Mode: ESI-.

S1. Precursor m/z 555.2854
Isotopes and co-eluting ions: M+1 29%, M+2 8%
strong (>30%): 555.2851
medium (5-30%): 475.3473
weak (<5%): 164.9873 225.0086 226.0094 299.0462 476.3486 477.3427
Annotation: Likely formula C25H48O11S ([M-H]-, ion C25H47O11S-). Observed at 7.1 min.

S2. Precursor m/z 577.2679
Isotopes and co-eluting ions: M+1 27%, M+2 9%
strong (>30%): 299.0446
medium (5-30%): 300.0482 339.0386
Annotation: A weak lead: SQMG 16:0, C25H48O11S, [M+Na-2H]-. Another ion of the same compound would help confirm this. Estimated probability 0.67. Observed at 7.1 min.
Peak formulas, by exact mass: m/z 299.0446 C9H15O9S-; m/z 339.0386 C11H15O10S-

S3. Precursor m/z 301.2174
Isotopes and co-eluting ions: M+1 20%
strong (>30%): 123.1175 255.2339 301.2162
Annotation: The ion is C20H29O2-. This scan alone may not settle the call. Observed at 8.0 min.

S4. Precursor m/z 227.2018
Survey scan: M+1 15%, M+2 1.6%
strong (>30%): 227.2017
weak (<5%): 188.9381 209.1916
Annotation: Likely formula C14H28O2 ([M-H]-, ion C14H27O2-). Observed at 8.0 min.

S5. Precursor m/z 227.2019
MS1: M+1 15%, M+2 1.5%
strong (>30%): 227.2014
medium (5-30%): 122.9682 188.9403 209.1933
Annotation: The ion is C14H27O2-. This scan alone may not settle the call. Observed at 8.0 min.

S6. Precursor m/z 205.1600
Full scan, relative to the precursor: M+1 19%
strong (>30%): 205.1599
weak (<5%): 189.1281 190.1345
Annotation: [M-H]- of C14H22O; best candidate, uncertain: 2,4-di-tert-Butylphenol, CC(C)(C)c1ccc(O)c(C(C)(C)C)c1. Estimated probability 0.54. Observed at 8.2 min.
Possible structures for C14H22O [M-H]- (probability): 0.54 2,4-di-tert-Butylphenol, CC(C)(C)c1ccc(O)c(C(C)(C)C)c1; 0.09 2,6-Di-tert-butylphenol, CC(C)(C)c1cccc(C(C)(C)C)c1O; 0.06 2,5-Di-tert-butylphenol, CC(C)(C)c1ccc(C(C)(C)C)c(O)c1; 0.31 none of these
Peak formulas, by exact mass: m/z 189.1281 C13H17O- (CH4 lost); m/z 205.1599 C14H21O- precursor

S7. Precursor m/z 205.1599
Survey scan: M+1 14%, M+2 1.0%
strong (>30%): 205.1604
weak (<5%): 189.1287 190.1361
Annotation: [M-H]- of C14H22O; best candidate, uncertain: 2,4-di-tert-Butylphenol, CC(C)(C)c1ccc(O)c(C(C)(C)C)c1. Estimated probability 0.54. Observed at 8.3 min.
Possible structures for C14H22O [M-H]- (probability): 0.54 2,4-di-tert-Butylphenol, CC(C)(C)c1ccc(O)c(C(C)(C)C)c1; 0.09 2,6-Di-tert-butylphenol, CC(C)(C)c1cccc(C(C)(C)C)c1O; 0.06 2,5-Di-tert-butylphenol, CC(C)(C)c1ccc(C(C)(C)C)c(O)c1; 0.31 none of these
Peak formulas, by exact mass: m/z 189.1287 C13H17O- (CH4 lost); m/z 190.1361 C13H18O-•; m/z 205.1604 C14H21O- precursor

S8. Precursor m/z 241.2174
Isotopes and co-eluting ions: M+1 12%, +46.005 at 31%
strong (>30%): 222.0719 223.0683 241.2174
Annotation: Best ion formula, uncertain: C15H29O2-. Much of the strong signal is not assigned to this ion. Observed at 8.3 min.

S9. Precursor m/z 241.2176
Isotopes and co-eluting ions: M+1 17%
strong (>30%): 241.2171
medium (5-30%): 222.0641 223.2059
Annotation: Best ion formula, uncertain: C15H29O2-. This scan alone may not settle the call. Estimated probability 0.79. Observed at 8.3 min.
Possible structures for C15H30O2 [M-H]- (probability): 0.11 Pentadecanoic acid, CCCCCCCCCCCCCCC(=O)O; 0.89 none of these
Peak formulas, by exact mass: m/z 223.2059 C15H27O- (H2O lost); m/z 241.2171 C15H29O2- precursor

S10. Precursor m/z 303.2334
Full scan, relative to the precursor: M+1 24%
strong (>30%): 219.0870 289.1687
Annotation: Best ion formula, uncertain: C20H31O2-. Much of the strong signal is not assigned to this ion. Observed at 8.4 min.

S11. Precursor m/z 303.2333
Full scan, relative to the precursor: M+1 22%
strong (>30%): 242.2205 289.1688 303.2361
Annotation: The ion is C20H31O2-. This scan alone may not settle the call. Much of the strong signal is not assigned to this ion. Observed at 8.4 min.

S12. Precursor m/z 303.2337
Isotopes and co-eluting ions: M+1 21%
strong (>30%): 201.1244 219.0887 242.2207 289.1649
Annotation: Best ion formula, uncertain: C20H31O2-. Much of the strong signal is not assigned to this ion. Observed at 8.4 min.

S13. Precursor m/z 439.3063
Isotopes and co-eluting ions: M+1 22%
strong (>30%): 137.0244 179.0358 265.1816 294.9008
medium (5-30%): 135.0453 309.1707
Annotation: Likely formula C25H44O6 ([M-H]-, ion C25H43O6-). Estimated probability 0.86. Observed at 8.5 min.
Peak formulas, by exact mass: m/z 135.0453 C8H7O2-; m/z 137.0244 C7H5O3-; m/z 179.0358 C9H7O4-; m/z 265.1816 C16H25O3- (C9H18O3 lost); m/z 309.1707 C17H25O5- (C8H18O lost)

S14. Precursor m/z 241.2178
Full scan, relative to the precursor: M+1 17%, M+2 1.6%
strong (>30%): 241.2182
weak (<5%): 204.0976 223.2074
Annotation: Likely formula C15H30O2 ([M-H]-, ion C15H29O2-). This scan alone may not settle the call. Estimated probability 0.72. Observed at 8.5 min.
Possible structures for C15H30O2 [M-H]- (probability): 0.11 Pentadecanoic acid, CCCCCCCCCCCCCCC(=O)O; 0.07 7,11-dimethyltridecanoic acid, CCC(C)CCCC(C)CCCCCC(=O)O; 0.06 8,12-dimethyltridecanoic acid, CC(C)CCCC(C)CCCCCCC(=O)O; 0.76 none of these
Peak formulas, by exact mass: m/z 223.2074 C15H27O- (H2O lost); m/z 241.2182 C15H29O2- precursor

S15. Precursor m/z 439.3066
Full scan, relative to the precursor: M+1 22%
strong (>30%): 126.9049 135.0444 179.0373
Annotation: The ion is C25H43O6-. This scan alone may not settle the call. Much of the strong signal is not assigned to this ion. Observed at 8.5 min.

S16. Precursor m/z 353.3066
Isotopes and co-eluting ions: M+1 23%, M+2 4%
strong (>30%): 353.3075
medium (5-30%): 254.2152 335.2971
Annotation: Likely formula C22H42O3 ([M-H]-, ion C22H41O3-). This scan alone may not settle the call. Estimated probability 0.92. Observed at 8.5 min.
Peak formulas, by exact mass: m/z 335.2971 C22H39O2- (H2O lost); m/z 353.3075 C22H41O3- precursor

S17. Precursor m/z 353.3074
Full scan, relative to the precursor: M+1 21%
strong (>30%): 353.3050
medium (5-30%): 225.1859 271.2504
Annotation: The ion is C22H41O3-. This scan alone may not settle the call. Estimated probability 0.97. Observed at 8.6 min.
Possible structures for C22H42O3 [M-H]- (probability): 0.30 12-(3-octyloxiran-2-yl)dodecanoic acid, CCCCCCCCC1OC1CCCCCCCCCCCC(=O)O; 0.06 22-oxo-docosanoate, O=CCCCCCCCCCCCCCCCCCCCCC(=O)O; 0.04 15-oxodocosanoic acid, CCCCCCCC(=O)CCCCCCCCCCCCCC(=O)O; 0.60 none of these
Peak formulas, by exact mass: m/z 225.1859 C14H25O2- (C8H16O lost); m/z 353.3050 C22H41O3- precursor

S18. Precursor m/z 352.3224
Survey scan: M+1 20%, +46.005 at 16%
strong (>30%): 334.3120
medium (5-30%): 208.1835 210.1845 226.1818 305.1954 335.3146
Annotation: Likely formula C22H43NO2 ([M-H]-, ion C22H42NO2-). Estimated probability 0.89. Observed at 8.7 min.
Peak formulas, by exact mass: m/z 226.1818 C13H24NO2- (C9H18 lost); m/z 334.3120 C22H40NO- (H2O lost)

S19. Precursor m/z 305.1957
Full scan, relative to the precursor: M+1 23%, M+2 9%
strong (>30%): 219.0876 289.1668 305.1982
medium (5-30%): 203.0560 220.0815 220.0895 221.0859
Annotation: Best ion formula, uncertain: C15H29O6-. This scan alone may not settle the call. Estimated probability 0.78. Observed at 8.7 min.
Peak formulas, by exact mass: m/z 219.0876 C9H15O6- (C6H14 lost); m/z 289.1668 C14H25O6- (CH4 lost); m/z 305.1982 C15H29O6- precursor

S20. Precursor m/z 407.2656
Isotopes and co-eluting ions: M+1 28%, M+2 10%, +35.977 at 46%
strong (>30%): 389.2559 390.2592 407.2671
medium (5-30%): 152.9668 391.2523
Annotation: Best ion formula, uncertain: C20H39O8-. This scan alone may not settle the call. Estimated probability 0.82. Observed at 8.7 min.
Peak formulas, by exact mass: m/z 152.9668 C2HO8-; m/z 389.2559 C20H37O7- (H2O lost); m/z 407.2671 C20H39O8- precursor

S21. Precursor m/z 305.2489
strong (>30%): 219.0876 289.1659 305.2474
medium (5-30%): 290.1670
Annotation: Best ion formula, uncertain: C20H33O2-. This scan alone may not settle the call. Much of the strong signal is not assigned to this ion. The spectrum may be mixed. Observed at 8.8 min.

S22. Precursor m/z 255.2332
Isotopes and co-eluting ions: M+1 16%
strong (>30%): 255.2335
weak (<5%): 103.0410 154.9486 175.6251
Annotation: The ion is C16H31O2-. This scan alone may not settle the call. Observed at 8.9 min.

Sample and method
Organism or sample type: Asparagopsis taxiformis
Instrument: Bruker timsTOF
Preparation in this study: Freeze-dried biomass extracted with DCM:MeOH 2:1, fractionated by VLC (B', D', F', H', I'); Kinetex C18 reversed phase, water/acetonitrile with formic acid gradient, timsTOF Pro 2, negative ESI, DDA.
Time: Winter
Sampling year: 2023
Material: gametophyte thalli
Run details: sample source: sample; month: 2
Project: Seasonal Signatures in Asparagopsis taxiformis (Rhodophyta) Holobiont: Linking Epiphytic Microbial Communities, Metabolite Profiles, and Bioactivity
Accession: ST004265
